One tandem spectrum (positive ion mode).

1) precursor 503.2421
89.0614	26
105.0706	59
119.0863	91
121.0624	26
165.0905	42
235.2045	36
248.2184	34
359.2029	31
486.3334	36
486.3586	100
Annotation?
Tentative composition C22H41NaO9P+. The call may need more than this one scan. (p = 0.56). RT = 7.7 min.
Assigned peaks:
  165.0905 = C10H13O2+
  121.0624 = C6H10NaO+
  119.0863 = C9H11+
  105.0706 = C8H9+

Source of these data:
Source given for the study: unidentified soil organisms
Mass spectrometer: TripleTOF 5600
Material: soil
Method: positive mode, TripleTOF 5600
Project: Nitrogen deposition soil samples
Repository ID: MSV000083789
